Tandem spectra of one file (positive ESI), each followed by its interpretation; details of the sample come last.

{"title": 1, "z": "1+", "precursor": 193.1588, "mzs": [55.0548,57.0341,57.0705,58.0656,59.0496,67.0547,69.0703,71.0496,79.0544,81.0701,91.0543,93.0700,95.0857,97.0649,105.0700,107.0491,107.0857,109.1013,119.0858,121.1012,133.0649,133.1012,135.0442,135.1170,147.1169,149.1326,175.1483,193.1590], "intensities": [36,36,38,328,34,108,53,42,63,203,79,135,256,50,121,40,115,131,204,79,45,216,999,87,103,108,511,550], "annotation": ["","","","","","C5H7+","C5H9+","C4H7O+","C6H7+","C6H9+","C7H7+","C7H9+","C7H11+","C6H9O+","C8H9+","C7H7O+","C8H11+","C8H13+","C9H11+","C9H13+","","C10H13+","","C10H15+","C11H15+","C11H17+","C13H19+","C13H21O+ (precursor)"]}
ID: Ion C13H21O+, likely [M+H]+ of C13H20O; structure open. tR 3.3 min.

{"title": 2, "z": "1+", "precursor": 306.2269, "mzs": [69.0703,71.0497,73.0654,80.9483,81.0706,83.0496,91.0545,95.0494,95.0860,97.0650,101.0602,107.0500,109.1014,113.0963,115.0755,119.0166,121.1020,123.1176,129.0911,130.0947,131.0860,133.0863,147.1017,151.0759,155.1074,166.1811,229.1449,289.1783], "intensities": [519,25,89,83,80,26,39,31,35,145,29,31,46,41,999,50,34,25,994,39,32,35,488,39,92,25,41,28], "annotation": ["C5H9+","","C4H9O+","","C6H9+","","","","","C6H9O+","","","C8H13+","C7H13O+","C6H11O2+","","","","C7H13O2+","","","","C7H15O3+","","C9H15O2+","","C12H21O4+",""]}
ID: Ion formula probably C15H32NO5+. tR 3.3 min.

{"title": 3, "z": "1+", "precursor": 369.1888, "mzs": [67.0547,69.0704,79.0546,80.9482,81.0702,91.0545,95.0855,97.0650,105.0701,107.0857,109.0650,117.0698,119.0859,121.0648,121.1014,137.0966,145.1019,147.1171,149.0958,151.1122,155.0683,159.1177,237.1105,251.1239,255.1207,269.1370,351.2550,369.1894], "intensities": [112,39,59,51,49,34,134,40,54,48,56,51,46,44,61,39,35,39,34,37,56,35,107,40,193,254,37,999], "annotation": ["C5H7+","C5H9+","C6H7+","","C6H9+","C7H7+","C7H11+","C6H9O+","C8H9+","C8H11+","C7H9O+","C9H9+","C9H11+","C8H9O+","C9H13+","C9H13O+","C11H13+","C11H15+","C10H13O+","C10H15O+","C6H12NaO3+","C12H15+","C11H18NaO4+","","C11H20NaO5+","","","C17H30NaO7+ (precursor)"]}
ID: Ion C17H30NaO7+, likely [M+Na]+ of C17H30O7; structure open. This scan alone may not settle the call. tR 3.3 min.

{"title": 4, "z": "1+", "precursor": 329.1724, "mzs": [55.0548,57.0703,59.0608,67.0546,69.0703,72.0811,74.0602,79.0545,81.0700,93.0699,95.0856,97.0649,100.0758,101.0711,107.0858,115.0391,121.1010,123.1170,135.1165,139.1118,175.0736,177.0887,190.0709,219.1750,237.1851,268.2266,293.2102,329.1726], "intensities": [21,18,29,19,29,26,17,18,59,25,34,23,24,87,18,167,19,105,16,17,63,58,50,19,37,17,19,999], "annotation": ["C4H7+","C4H9+","","C5H7+","C5H9+","","","C6H7+","C6H9+","C7H9+","C7H11+","C6H9O+","","","C8H11+","C5H7O3+","C9H13+","C9H15+","C10H15+","C9H15O+","","","","","","","","C20H25O4+ (precursor)"]}
ID: Ion formula probably C20H25O4+. This scan alone may not settle the call. tR 3.3 min.
Ranked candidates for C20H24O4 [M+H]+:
- Crocetin, CC(C=CC=C(C)C(=O)O)=CC=CC=C(C)C=CC=C(C)C(=O)O 0.11
- none of these 0.89

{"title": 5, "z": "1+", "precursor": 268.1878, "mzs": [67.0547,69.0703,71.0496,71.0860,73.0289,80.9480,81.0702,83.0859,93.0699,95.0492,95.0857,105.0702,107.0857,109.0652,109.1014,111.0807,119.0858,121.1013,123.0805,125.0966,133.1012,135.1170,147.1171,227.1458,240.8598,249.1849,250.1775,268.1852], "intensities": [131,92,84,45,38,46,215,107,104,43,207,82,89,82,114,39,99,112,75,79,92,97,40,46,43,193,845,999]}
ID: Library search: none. Tentative formulas, best first: C10H26N3O5+ (score 0.34, explains 91%). Precursor loses H2O to 250.1775. Fragments with one fitting formula: 83.0859 C6H11+, 71.0860 C5H11+, 71.0496 C4H7O+, 69.0703 C5H9+, 67.0547 C5H7+. tR 3.3 min.

{"title": 6, "z": "1+", "precursor": 364.2336, "mzs": [55.0548,69.0703,70.0735,83.0493,97.0649,98.0682,101.0599,115.0755,116.0788,133.0861,197.1175,211.1330,215.1281,229.1437,247.1541], "intensities": [17,390,10,61,440,16,94,999,38,39,30,77,47,52,12], "annotation": ["","C5H9+","","C5H7O+","C6H9O+","","C5H9O2+","C6H11O2+","","","","","C11H19O4+","C12H21O4+",""]}
ID: Ion formula probably C17H34NO7+. tR 3.3 min.

{"title": 7, "z": "1+", "precursor": 203.1466, "mzs": [55.0548,56.9654,57.0704,58.9956,62.9904,67.0547,69.0703,71.0859,73.0111,77.0059,81.0701,83.0858,85.1014,87.0264,91.0215,95.0857,97.1013,101.0419,105.0372,109.1016,111.1169,115.0577,119.0528,129.0729,133.0678,147.0843,162.0429,203.1468], "intensities": [120,21,82,22,61,18,228,96,21,303,25,196,44,20,66,57,204,24,30,30,47,29,40,16,19,15,19,999], "annotation": ["C4H7+","","C4H9+","C2H3S+","CH3OS+","C5H7+","C5H9+","C5H11+","C3H5S+","C2H5OS+","C6H9+","C6H11+","C6H13+","C4H7S+","C3H7OS+","C7H11+","C7H13+","C5H9S+","C4H9OS+","C8H13+","C8H15+","C6H11S+","C5H11OS+","C7H13S+","C6H13OS+","C7H15OS+","","C11H23OS+ (precursor)"]}
ID: Ion C11H23OS+, likely [M+H]+ of C11H22OS; structure open. tR 3.3 min.

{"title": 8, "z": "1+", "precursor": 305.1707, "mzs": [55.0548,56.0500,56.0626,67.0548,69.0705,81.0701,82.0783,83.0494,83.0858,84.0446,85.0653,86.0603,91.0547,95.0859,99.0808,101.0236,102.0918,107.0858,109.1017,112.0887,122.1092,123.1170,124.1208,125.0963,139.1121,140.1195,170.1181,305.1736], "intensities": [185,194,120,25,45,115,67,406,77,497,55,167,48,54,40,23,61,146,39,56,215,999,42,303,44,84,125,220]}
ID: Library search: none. Tentative formulas, best first: C13H25N2O6+ (score 0.42, explains 100%). Fragments with one fitting formula: 170.1181 C9H16NO2+, 123.1170 C9H15+, 107.0858 C8H11+, 102.0918 C5H12NO+, 95.0859 C7H11+, 86.0603 C4H8NO+, 85.0653 C5H9O+, 84.0446 C4H6NO+, 83.0858 C6H11+, 81.0701 C6H9+, 56.0500 C3H6N+, 55.0548 C4H7+. tR 3.4 min.

{"title": 9, "z": "1+", "precursor": 195.1380, "mzs": [57.0704,58.0656,67.0546,81.0704,83.0859,89.0598,93.0701,95.0856,107.0495,107.0857,109.1013,111.0806,113.9638,121.1017,123.1172,125.0964,131.9744,133.0866,135.0442,135.1172,136.0475,137.0966,139.0754,149.1327,151.1479,153.0916,167.1432,195.1389], "intensities": [412,304,66,57,54,234,103,216,51,98,491,226,193,52,55,148,108,50,999,48,170,49,169,336,90,55,237,185], "annotation": ["C4H9+","","C5H7+","C6H9+","C6H11+","","C7H9+","C7H11+","C7H7O+","C8H11+","C8H13+","C7H11O+","","C9H13+","C9H15+","C8H13O+","","","","C10H15+","","C9H13O+","C8H11O2+","C11H17+","C11H19+","C9H13O2+","C11H19O+","C12H19O2+ (precursor)"]}
ID: The ion is C12H19O2+. tR 3.4 min.

{"title": 10, "z": "1+", "precursor": 508.2755, "mzs": [59.0497,69.0338,72.0811,73.0287,75.9060,80.9483,87.0442,89.0598,101.0599,103.0756,119.0703,133.0852,155.0704,173.0813,191.0912,205.1077,241.1084,259.1176,291.1441,311.3240,317.6804,322.7466,492.4024], "intensities": [159,999,40,57,38,42,275,363,164,45,49,84,518,92,47,90,57,248,167,48,47,43,60], "annotation": ["C3H7O+","C4H5O+","","C3H5O2+","","","C4H7O2+","C4H9O2+","C5H9O2+","C5H11O2+","C5H11O3+","C6H13O3+","C8H11O3+","C8H13O4+","C8H15O5+","C9H17O5+","C12H17O5+","C12H19O6+","C13H23O7+","","","",""]}
ID: Ion formula probably C23H42NO11+. tR 3.4 min.
Ranked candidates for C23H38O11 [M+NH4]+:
- CCOC(=O)CC(C)OC(=O)CC(C)OC(=O)CC(C)OC(=O)CC(C)OC(=O)CC(C)OC (in silico) 0.13
- none of these 0.87

{"title": 11, "z": "1+", "precursor": 513.3760, "mzs": [83.0857,100.1122,117.1385,123.1170,126.0914,143.1181,144.1212,203.1758,285.2284,286.2304,311.2079,345.2874,453.3189,513.3773], "intensities": [26,58,65,12,17,999,27,107,746,41,74,30,33,32], "annotation": ["","C6H14N+","C6H17N2+","","","C7H15N2O+","","C10H23N2O2+","C14H29N4O2+","","C15H27N4O3+","","","C25H49N6O5+ (precursor)"]}
ID: Ion formula probably C25H49N6O5+. This ion alone may not settle the call. tR 3.4 min.

{"title": 12, "z": "1+", "precursor": 302.2322, "mzs": [55.0548,67.0546,69.0703,74.0604,79.0544,81.0701,83.0492,83.0858,93.0702,95.0855,97.0649,99.0442,101.0598,107.0855,109.1014,111.0441,111.0806,119.0856,121.1013,123.0440,123.1172,133.1012,137.0959,157.0861,161.1327,203.1797,249.1853,253.1436], "intensities": [263,340,390,245,275,441,391,289,426,543,256,638,616,360,268,309,285,421,372,429,266,297,248,329,332,349,375,999], "annotation": ["C4H7+","C5H7+","C5H9+","","C6H7+","C6H9+","C5H7O+","C6H11+","C7H9+","C7H11+","C6H9O+","C5H7O2+","C5H9O2+","C8H11+","C8H13+","C6H7O2+","C7H11O+","C9H11+","C9H13+","C7H7O2+","C9H15+","C10H13+","C9H13O+","C8H13O3+","C12H17+","C15H23+","C16H25O2+",""]}
ID: The ion is C16H32NO4+. This scan alone may not settle the call. tR 3.4 min.

{"title": 13, "z": "1+", "precursor": 585.3387, "mzs": [81.0702,84.0446,84.0809,95.0857,99.0440,102.0915,115.0391,123.1170,145.0493,159.0655,176.0922,202.1075,216.1236,217.1272,242.1385,298.2029,324.2174,371.2183,585.3390], "intensities": [113,13,81,22,47,86,63,271,10,243,33,85,999,54,46,20,40,111,135], "annotation": ["C6H9+","","C5H10N+","","C5H7O2+","C5H12NO+","C5H7O3+","C9H15+","","C7H11O4+","","C9H16NO4+","C10H18NO4+","","C12H20NO4+","","","C18H31N2O6+","C29H49N2O10+ (precursor)"]}
ID: Ion formula probably C29H49N2O10+. tR 3.5 min.

{"title": 14, "z": "1+", "precursor": 229.1439, "mzs": [55.0548,57.0704,62.0606,62.9903,67.0546,69.0703,71.0860,77.0058,81.0700,83.0858,91.0212,93.0701,95.0857,97.0650,97.1013,105.0370,107.0858,109.0650,109.1014,111.1168,115.0755,123.1170,133.1014,137.1326,148.0871,169.0870,179.1796,212.2374], "intensities": [117,177,88,40,122,999,99,157,276,376,186,37,377,476,306,45,39,44,518,86,370,385,69,79,78,32,117,49], "annotation": ["C4H7+","C4H9+","","","C5H7+","C5H9+","C5H11+","","C6H9+","C6H11+","","","C7H11+","C6H9O+","C7H13+","","","C7H9O+","C8H13+","C8H15+","C6H11O2+","C9H15+","C10H13+","C10H17+","","","",""]}
ID: The ion is C12H21O4+. This scan alone may not settle the call. tR 3.5 min.

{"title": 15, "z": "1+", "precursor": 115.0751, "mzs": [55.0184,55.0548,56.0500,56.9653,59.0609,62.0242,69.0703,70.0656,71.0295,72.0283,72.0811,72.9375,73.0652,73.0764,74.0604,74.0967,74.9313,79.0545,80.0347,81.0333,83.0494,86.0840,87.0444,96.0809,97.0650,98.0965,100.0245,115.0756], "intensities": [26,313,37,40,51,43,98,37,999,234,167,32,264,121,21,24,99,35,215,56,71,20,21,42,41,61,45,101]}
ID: Ion C6H11O2+, likely [M+H]+ of C6H10O2; structure open. tR 3.5 min.

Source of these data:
Source given for the study: environmental samples
Acquired on: Q Exactive
Preparation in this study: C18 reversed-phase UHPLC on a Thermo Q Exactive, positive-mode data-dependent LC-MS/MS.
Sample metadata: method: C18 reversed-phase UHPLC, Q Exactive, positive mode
Title: EMP 500 Metabolomics
